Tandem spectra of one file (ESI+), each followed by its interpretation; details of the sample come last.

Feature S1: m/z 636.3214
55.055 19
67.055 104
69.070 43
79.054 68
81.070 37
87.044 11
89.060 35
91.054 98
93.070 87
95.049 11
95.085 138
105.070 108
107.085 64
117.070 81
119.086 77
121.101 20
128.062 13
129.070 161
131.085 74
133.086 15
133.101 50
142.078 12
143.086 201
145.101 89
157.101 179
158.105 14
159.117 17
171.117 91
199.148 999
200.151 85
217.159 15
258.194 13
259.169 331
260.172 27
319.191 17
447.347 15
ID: Candidate ion formulas, none certain: C29H50NO14+ (96% of fragment height). Top candidate: [M+NH4]+ of C29H46O14. Under C29H50NO14+: main product ions: 259.169 C17H23O2+, 199.148 C15H19+, 171.117 C13H15+, 157.101 C12H13+, 145.101 C11H13+, 143.086 C11H11+, 131.085 C10H11+, 129.070 C10H9+, 119.086 C9H11+, 117.070 C9H9+, 107.085 C8H11+, 105.070 C8H9+, 95.085 C7H11+, 93.070 C7H9+, 91.054 C7H7+, 79.054 C6H7+, 69.070 C5H9+, 67.055 C5H7+. Retention time: 5.6 min.

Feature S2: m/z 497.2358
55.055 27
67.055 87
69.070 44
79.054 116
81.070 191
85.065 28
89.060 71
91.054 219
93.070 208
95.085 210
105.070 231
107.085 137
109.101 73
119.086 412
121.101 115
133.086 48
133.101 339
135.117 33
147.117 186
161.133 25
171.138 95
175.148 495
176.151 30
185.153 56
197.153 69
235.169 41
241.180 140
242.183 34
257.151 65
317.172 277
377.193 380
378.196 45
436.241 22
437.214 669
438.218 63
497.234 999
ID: Candidate ion formulas, none certain: C23H38NaO10+ (97% of fragment height). Neutral losses: C2H4O2 to 437.214, C6H12O6 to 317.172. By mass alone: 171.138 C10H19O2+, 147.117 C11H15+, 121.101 C9H13+, 119.086 C9H11+, 109.101 C8H13+, 107.085 C8H11+, 105.070 C8H9+, 95.085 C7H11+, 93.070 C7H9+, 91.054 C7H7+, 89.060 C4H9O2+, 81.070 C6H9+, 79.054 C6H7+, 69.070 C5H9+. Possible markers: 91.054 (benzyl or tropylium). Retention time: 5.6 min.

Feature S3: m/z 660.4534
57.070 18
67.054 25
71.086 29
73.029 31
81.070 44 C6H9+
87.044 70 C4H7O2+
89.060 315 C4H9O2+ (piece *CCOCCO)
95.085 36
98.984 84
105.070 15
121.101 15
133.086 194
147.117 15
162.112 14
171.138 35
177.112 34
185.154 999 C11H21O2+ (piece *CCOC(=O)CCCCCCCC)
186.157 42
253.217 28
254.220 29
267.193 56
357.280 28
433.280 12
443.168 39
447.345 16
ID: Likely CCCCCCCCC(=O)OCCOCCOCCOCCOCCOCCOCCOCCOCCOCCOCCO (C31H62O13, [M+NH4]+). Likely class: Fatty Acyls. Retention time: 5.6 min.
Ranked candidates for C31H62O13 [M+NH4]+: CCCCCCCCC(=O)OCCOCCOCCOCCOCCOCCOCCOCCOCCOCCOCCO (0.70); something else (0.30)

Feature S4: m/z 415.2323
55.055 59 C4H7+
67.055 150 C5H7+
69.070 90 C5H9+
79.054 168 C6H7+
81.070 350 C6H9+
83.086 53 C6H11+
84.044 47
85.065 70 C5H9O+
87.044 78 C4H7O2+
89.060 289 C4H9O2+
91.054 349 C7H7+
93.070 297 C7H9+
95.086 329 C7H11+
105.070 412 C8H9+
107.086 242 C8H11+
109.101 119 C8H13+
117.070 33
119.086 999 C9H11+
120.089 37
121.101 141 C9H13+
122.027 36
130.050 208
131.085 41 C10H11+
133.086 142
133.101 638
135.117 56 C10H15+
145.060 53
147.117 300 C11H15+
149.133 37
159.117 33
161.133 34
162.113 145
175.148 926 C13H19+
176.152 64
235.170 79 C15H23O2+
357.279 65
ID: Ion C21H35O8+, likely [M+H]+ of C21H34O8; structure open. Retention time: 5.6 min.
Ranked candidates for C21H34O8 [M+H]+: CC(=O)OC(C)C=CC1=C(C)CC(OC2OC(CO)C(O)C(O)C2O)CC1(C)C (in silico) (0.11); something else (0.89)

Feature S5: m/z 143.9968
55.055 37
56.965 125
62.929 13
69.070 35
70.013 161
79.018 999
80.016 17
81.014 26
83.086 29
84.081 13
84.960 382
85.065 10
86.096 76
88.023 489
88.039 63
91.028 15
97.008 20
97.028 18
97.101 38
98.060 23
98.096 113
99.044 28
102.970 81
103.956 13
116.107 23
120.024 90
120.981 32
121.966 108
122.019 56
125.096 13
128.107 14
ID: By mass alone: 79.018 C5H3O+. Retention time: 5.6 min.

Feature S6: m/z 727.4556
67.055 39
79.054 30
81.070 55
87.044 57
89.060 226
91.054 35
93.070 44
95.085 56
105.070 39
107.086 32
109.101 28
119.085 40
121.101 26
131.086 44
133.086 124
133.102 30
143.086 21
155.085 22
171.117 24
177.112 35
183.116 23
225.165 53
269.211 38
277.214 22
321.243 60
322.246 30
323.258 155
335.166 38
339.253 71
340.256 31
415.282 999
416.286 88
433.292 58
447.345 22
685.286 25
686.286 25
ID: By mass alone: 95.085 C7H11+, 89.060 C4H9O2+, 87.044 C4H7O2+, 81.070 C6H9+. Possible markers: 89.060 (polyethylene glycol unit). Retention time: 5.7 min.

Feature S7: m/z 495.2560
67.055 45 C5H7+
69.070 29 C5H9+
79.054 51 C6H7+
81.070 129 C6H9+
85.065 46 C5H9O+
89.060 30 C4H9O2+
91.054 57 C7H7+
93.070 111 C7H9+
95.086 126 C7H11+
99.080 34 C6H11O+
105.070 86 C8H9+
107.086 86 C8H11+
109.101 56 C8H13+
119.086 136 C9H11+
121.101 94 C9H13+
131.086 65 C10H11+
133.101 174
135.117 70 C10H15+
145.101 120 C11H13+
147.117 79 C11H15+
149.133 32 C11H17+
159.117 130 C12H15+
165.091 103 C10H13O2+
173.133 92 C13H17+
175.148 284 C13H19+
176.151 31
215.180 124 C16H23+
233.190 39 C16H25O+
255.172 53 C16H24NaO+
305.172 35 C16H26NaO4+
315.193 262 C18H28NaO3+
375.214 447 C20H32NaO5+
376.218 31
435.235 665 C22H36NaO7+ (loss of C2H4O2)
436.239 53
495.256 999 C24H40NaO9+ precursor
ID: Ion C24H40NaO9+, likely [M+Na]+ of C24H40O9; structure open. Retention time: 5.7 min.

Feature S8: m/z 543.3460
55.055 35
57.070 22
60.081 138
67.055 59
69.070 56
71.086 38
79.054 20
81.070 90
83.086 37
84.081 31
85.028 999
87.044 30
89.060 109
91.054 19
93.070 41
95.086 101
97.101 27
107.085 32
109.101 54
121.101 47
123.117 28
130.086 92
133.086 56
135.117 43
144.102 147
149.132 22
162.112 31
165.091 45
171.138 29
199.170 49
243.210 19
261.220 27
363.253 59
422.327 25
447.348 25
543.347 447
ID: Candidate ion formulas, none certain: C28H51N2O6S+ (100% of fragment height). Under C28H51N2O6S+: assigned ions: 363.253 C22H35O4+, 199.170 C12H23O2+, 165.091 C10H13O2+, 144.102 C7H14NO2+, 135.117 C10H15+, 130.086 C6H12NO2+, 121.101 C9H13+, 109.101 C8H13+, 95.086 C7H11+, 93.070 C7H9+, 85.028 C4H5O2+, 81.070 C6H9+, 69.070 C5H9+, 67.055 C5H7+, 60.081 C3H10N+. Retention time: 5.7 min.

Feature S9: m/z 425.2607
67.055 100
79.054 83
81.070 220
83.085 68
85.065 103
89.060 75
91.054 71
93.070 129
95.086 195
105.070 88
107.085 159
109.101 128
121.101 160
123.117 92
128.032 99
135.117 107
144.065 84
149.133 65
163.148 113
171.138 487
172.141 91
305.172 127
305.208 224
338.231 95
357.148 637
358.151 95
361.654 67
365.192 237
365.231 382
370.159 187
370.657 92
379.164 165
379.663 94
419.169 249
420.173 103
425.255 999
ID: By mass alone: 171.138 C10H19O2+, 163.148 C12H19+, 149.133 C11H17+, 144.065 C6H10NO3+, 135.117 C10H15+, 123.117 C9H15+, 121.101 C9H13+, 109.101 C8H13+, 107.085 C8H11+, 105.070 C8H9+, 95.086 C7H11+, 93.070 C7H9+, 91.054 C7H7+, 89.060 C4H9O2+, 85.065 C5H9O+, 83.085 C6H11+, 81.070 C6H9+, 79.054 C6H7+, 67.055 C5H7+. Retention time: 5.7 min.

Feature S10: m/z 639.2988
67.055 212 C5H7+
79.054 256 C6H7+
81.070 306 C6H9+
87.044 156 C4H7O2+
89.060 583 C4H9O2+
91.054 308 C7H7+
93.070 332 C7H9+
95.049 265 C6H7O+
95.086 330 C7H11+
105.070 272 C8H9+
107.086 304 C8H11+
117.070 316 C9H9+
119.086 334 C9H11+
121.101 185 C9H13+
129.070 218 C10H9+
131.086 485 C10H11+
133.086 279
133.101 295
143.086 282 C11H11+
145.101 314 C11H13+
147.117 208 C11H15+
157.101 341 C12H13+
159.117 265 C12H15+
171.117 184 C13H15+
173.133 247 C13H17+
183.117 187 C14H15+
199.148 768 C15H19+
239.180 150 C18H23+
257.190 219 C18H25O+
269.210 171 C16H29O3+
339.193 449 C20H28NaO3+
399.215 532 C22H32NaO5+
459.234 531 C24H36NaO7+
519.256 500 C26H40NaO9+
579.279 670 C28H44NaO11+ (loss of C2H4O2)
639.298 999 C30H48NaO13+ precursor
ID: Ion C30H48NaO13+, likely [M+Na]+ of C30H48O13; structure open. Another ion of the same compound would help confirm this. Retention time: 5.7 min.

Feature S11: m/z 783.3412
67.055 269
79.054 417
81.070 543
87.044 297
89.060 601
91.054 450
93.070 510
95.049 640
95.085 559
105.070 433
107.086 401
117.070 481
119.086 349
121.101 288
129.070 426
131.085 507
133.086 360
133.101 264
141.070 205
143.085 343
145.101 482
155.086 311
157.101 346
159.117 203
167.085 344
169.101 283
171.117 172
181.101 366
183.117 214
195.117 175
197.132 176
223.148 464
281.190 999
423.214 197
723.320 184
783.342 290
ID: Neutral losses: C2H4O2 to 723.320. By mass alone: 171.117 C13H15+, 169.101 C13H13+, 159.117 C12H15+, 157.101 C12H13+, 155.086 C12H11+, 145.101 C11H13+, 143.085 C11H11+, 141.070 C11H9+, 131.085 C10H11+, 129.070 C10H9+, 121.101 C9H13+, 119.086 C9H11+, 117.070 C9H9+, 107.086 C8H11+, 105.070 C8H9+, 95.085 C7H11+, 95.049 C6H7O+, 93.070 C7H9+, 91.054 C7H7+, 89.060 C4H9O2+, 87.044 C4H7O2+, 81.070 C6H9+, 79.054 C6H7+, 67.055 C5H7+. Possible markers: 91.054 (benzyl or tropylium), 89.060 (polyethylene glycol unit). Retention time: 5.7 min.

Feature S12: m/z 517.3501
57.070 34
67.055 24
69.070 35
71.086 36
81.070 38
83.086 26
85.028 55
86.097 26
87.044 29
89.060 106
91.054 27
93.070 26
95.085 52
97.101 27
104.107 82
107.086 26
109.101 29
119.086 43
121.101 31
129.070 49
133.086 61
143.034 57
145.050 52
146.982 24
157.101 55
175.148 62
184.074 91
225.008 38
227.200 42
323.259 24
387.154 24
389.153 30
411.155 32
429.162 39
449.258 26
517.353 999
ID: By mass alone: 157.101 C12H13+, 145.050 C6H9O4+, 143.034 C6H7O4+, 129.070 C10H9+, 121.101 C9H13+, 119.086 C9H11+, 109.101 C8H13+, 107.086 C8H11+, 104.107 C5H14NO+, 97.101 C7H13+, 95.085 C7H11+, 93.070 C7H9+, 91.054 C7H7+, 89.060 C4H9O2+, 87.044 C4H7O2+, 86.097 C5H12N+, 85.028 C4H5O2+, 83.086 C6H11+, 81.070 C6H9+, 71.086 C5H11+, 69.070 C5H9+, 67.055 C5H7+, 57.070 C4H9+. Possible markers: 104.107 (choline), 91.054 (benzyl or tropylium), 89.060 (polyethylene glycol unit). Retention time: 5.7 min.

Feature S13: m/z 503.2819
67.055 15 C5H7+
69.070 12 C5H9+
79.054 16 C6H7+
81.070 32 C6H9+
85.028 40 C4H5O2+
87.044 11 C4H7O2+
89.060 45 C4H9O2+
91.054 24 C7H7+
93.070 27 C7H9+
95.086 32 C7H11+
105.070 29 C8H9+
107.085 20 C8H11+
109.101 14 C8H13+
117.070 18 C9H9+
119.085 41 C9H11+
121.101 22 C9H13+
131.085 27 C10H11+
133.086 20
133.101 30
145.101 38 C11H13+
147.117 41 C11H15+
159.117 21 C12H15+
171.137 12 C10H19O2+
175.148 21 C13H19+
185.132 18 C14H17+
187.148 57 C14H19+
195.003 19
201.163 12 C15H21+
211.148 21 C16H19+
229.159 26 C16H21O+
247.169 101 C16H23O2+
265.178 12 C14H26NaO3+
307.189 14 C16H28NaO4+
433.193 26
440.155 32
503.282 999 C23H44NaO10+ precursor
ID: Ion C23H44NaO10+, likely [M+Na]+ of C23H44O10; structure open. Likely class: Carboxylic acids and derivatives. Another ion of the same compound would help confirm this. Retention time: 5.7 min.

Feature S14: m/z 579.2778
67.054 239 C5H7+
79.054 235 C6H7+
81.034 153 C5H5O+
81.070 352 C6H9+
87.044 193 C4H7O2+
89.060 744 C4H9O2+
91.054 341 C7H7+
93.070 391 C7H9+
95.049 144 C6H7O+
95.086 382 C7H11+
105.070 303 C8H9+
107.085 246 C8H11+
109.101 155 C8H13+
117.070 283 C9H9+
119.086 450 C9H11+
121.101 273 C9H13+
131.085 429 C10H11+
133.086 321
133.101 296
143.086 141 C11H11+
145.101 463 C11H13+
147.081 289 C10H11O+
147.117 236 C11H15+
157.101 170 C12H13+
159.117 346 C12H15+
173.133 303 C13H17+
199.148 199 C15H19+
201.164 750 C15H21+
202.167 231
261.184 230 C17H25O2+
267.123 410 C14H19O5+
339.193 301 C20H28NaO3+
399.214 417 C22H32NaO5+
459.235 544 C24H36NaO7+
519.257 616 C26H40NaO9+ (loss of C2H4O2)
579.276 999 C28H44NaO11+ precursor
ID: Ion C28H44NaO11+, likely [M+Na]+ of C28H44O11; structure open. Another ion of the same compound would help confirm this. Retention time: 5.7 min.

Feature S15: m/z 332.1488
67.055 14
81.070 64 C6H9+
95.086 19
105.033 87 C7H5O+ benzoyl
109.101 10
123.117 174 C9H15+
149.060 999 C9H9O2+ (piece *CCOC(=O)c1ccccc1)
150.063 41
151.112 18
169.122 61 C10H17O2+
177.164 20
195.138 101 C12H19O2+
195.174 13
223.064 17
255.160 10
ID: Likely Diethylene glycol dibenzoate, O=C(OCCOCCOC(=O)c1ccccc1)c1ccccc1 (C18H18O5, [M+NH4]+). Retention time: 5.7 min.
Ranked candidates for C18H18O5 [M+NH4]+: Diethylene glycol dibenzoate, O=C(OCCOCCOC(=O)c1ccccc1)c1ccccc1 (0.87); something else (0.13)

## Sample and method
Sample origin: Homo sapiens
MS platform: Q Exactive
Study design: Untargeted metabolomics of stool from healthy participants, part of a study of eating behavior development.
Sample: extract: ethanol-water (9:1); material: stool; method: C18 RP-UHPLC, Q Exactive, positive mode; clinical group: healthy
Dataset: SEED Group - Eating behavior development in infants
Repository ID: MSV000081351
